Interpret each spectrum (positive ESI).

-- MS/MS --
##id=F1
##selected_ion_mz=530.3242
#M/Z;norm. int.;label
95.084;6;
97.105;5;
98.985;7;H4O4P+
135.120;5;
173.018;7;
195.001;15;
265.251;5;C18H33O+
339.290;100;C21H39O3+
340.294;32;
341.293;8;
389.301;8;
475.281;24;C24H44O7P+ (loss of C3H5N)
476.287;6;
493.293;15;
ID: A weak lead: LPE 22:4, C27H48NO7P, [M+H]+. Estimated probability 0.55. It comes off at 478 s.

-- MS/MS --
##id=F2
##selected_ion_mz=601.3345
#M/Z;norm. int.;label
98.986;7;
111.115;7;C8H15+
155.012;22;
173.022;6;
341.305;100;C21H41O3+
342.306;18;
343.303;5;C24H39O+
421.275;6;C21H42O6P+
532.333;8;
565.308;5;
583.320;11;C27H52O11P+ (loss of H2O)
584.321;14;
ID: Probably LPI 18:0, C27H53O12P, as [M+H]+. Estimated probability 0.77. It comes off at 486 s.

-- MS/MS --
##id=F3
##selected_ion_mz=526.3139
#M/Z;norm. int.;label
98.986;10;
109.096;8;
123.115;7;
125.000;9;
155.010;9;C3H8O5P+
173.021;14;C3H10O6P+
184.073;32;
341.305;100;C21H41O3+
342.306;25;
343.310;8;
354.301;11;C21H40NO3+
421.273;21;C21H42O6P+
524.370;17;
526.316;16;C24H49NO9P+ (precursor)
ID: A weak lead: LPS 18:0, C24H48NO9P, [M+H]+. Estimated probability 0.56. It comes off at 495 s.

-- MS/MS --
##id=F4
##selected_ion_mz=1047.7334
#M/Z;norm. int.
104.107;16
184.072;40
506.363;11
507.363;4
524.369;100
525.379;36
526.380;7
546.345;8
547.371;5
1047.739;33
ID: The ion is C52H109N2O14P2+. Much of the strong signal is not assigned to this ion. It comes off at 506 s.

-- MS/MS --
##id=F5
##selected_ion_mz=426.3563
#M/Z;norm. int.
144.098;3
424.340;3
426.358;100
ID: Ion formula probably C25H48NO4+. A better scan would help confirm this. It comes off at 508 s.

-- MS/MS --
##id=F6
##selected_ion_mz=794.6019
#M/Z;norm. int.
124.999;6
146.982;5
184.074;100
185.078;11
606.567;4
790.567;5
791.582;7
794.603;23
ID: Ion formula probably C46H85NO7P+. Class: Glycerophospholipids. Estimated probability 0.63. It comes off at 535 s.

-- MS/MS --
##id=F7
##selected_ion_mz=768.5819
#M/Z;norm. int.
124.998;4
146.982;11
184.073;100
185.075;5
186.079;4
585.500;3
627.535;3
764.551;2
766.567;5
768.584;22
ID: The ion is C44H83NO7P+. Class: Glycerophospholipids. Estimated probability 0.96. It comes off at 546 s.

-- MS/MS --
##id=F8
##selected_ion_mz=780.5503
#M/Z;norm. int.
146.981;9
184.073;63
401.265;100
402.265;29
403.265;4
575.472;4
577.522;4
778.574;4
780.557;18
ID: Ion formula probably C44H79NO8P+. A better scan would help confirm this. Estimated probability 0.61. It comes off at 550 s.

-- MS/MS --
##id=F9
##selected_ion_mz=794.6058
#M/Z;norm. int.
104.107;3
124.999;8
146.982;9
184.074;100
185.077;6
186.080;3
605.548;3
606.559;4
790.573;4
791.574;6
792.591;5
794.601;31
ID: Ion formula probably C46H85NO7P+. Class: Glycerophospholipids. Estimated probability 0.63. It comes off at 567 s.

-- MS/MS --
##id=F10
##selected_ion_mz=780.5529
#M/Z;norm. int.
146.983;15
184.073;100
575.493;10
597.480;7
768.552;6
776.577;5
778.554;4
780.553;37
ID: Ion formula probably C42H80NNaO8P+. Class: Glycerophospholipids. Estimated probability 0.62. It comes off at 583 s.

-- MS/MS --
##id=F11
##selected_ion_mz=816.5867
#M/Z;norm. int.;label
111.118;6;C8H15+
146.982;22;
184.073;99;
185.073;12;
633.515;7;
634.536;6;
635.519;4;
757.510;10;C43H75NaO7P+ (loss of C3H9N)
758.524;7;
812.608;7;
813.605;6;
813.676;11;
814.564;14;
816.584;100;C46H84NNaO7P+ (precursor)
ID: Ion formula probably C46H84NNaO7P+. Class: Glycerophospholipids. Estimated probability 0.77. It comes off at 586 s.

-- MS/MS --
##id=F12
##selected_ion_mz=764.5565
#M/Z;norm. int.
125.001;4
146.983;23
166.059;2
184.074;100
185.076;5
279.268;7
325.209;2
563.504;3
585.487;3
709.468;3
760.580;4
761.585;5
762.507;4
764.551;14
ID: Ion formula probably C42H80NNaO7P+. Estimated probability 0.64. It comes off at 592 s.

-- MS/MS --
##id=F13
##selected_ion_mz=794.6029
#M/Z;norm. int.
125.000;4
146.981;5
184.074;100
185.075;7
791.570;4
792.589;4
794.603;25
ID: Ion formula probably C46H85NO7P+. Class: Glycerophospholipids. Estimated probability 0.63. It comes off at 598 s.

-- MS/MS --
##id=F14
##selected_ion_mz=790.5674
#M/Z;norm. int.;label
146.982;12;
184.072;100;
185.078;9;
603.535;23;C39H71O4+
604.538;11;
605.541;8;
606.544;5;C38H72NO4+
607.500;5;
611.498;5;
786.592;13;
787.588;5;
788.526;6;
788.569;8;
790.571;28;
ID: Likely formula C42H80NO10P ([M+H]+, ion C42H81NO10P+). Class: Glycerophospholipids. A better scan would help confirm this. Estimated probability 0.80. It comes off at 607 s.

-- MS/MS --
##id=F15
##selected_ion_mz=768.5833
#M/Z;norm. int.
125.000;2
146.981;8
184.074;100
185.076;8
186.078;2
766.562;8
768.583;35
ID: The ion is C44H83NO7P+. Class: Glycerophospholipids. A better scan would help confirm this. Estimated probability 0.90. It comes off at 610 s.

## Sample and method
Sample origin: Homo sapiens
Acquired on: maXis
Preparation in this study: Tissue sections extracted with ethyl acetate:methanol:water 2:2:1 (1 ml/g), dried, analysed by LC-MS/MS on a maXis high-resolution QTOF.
Clinical group: cystic fibrosis
Extract: ethyl acetate:methanol:water 2:2:1
Material: lung tissue
Data set: Cystic Fibrosis Human lung tissue
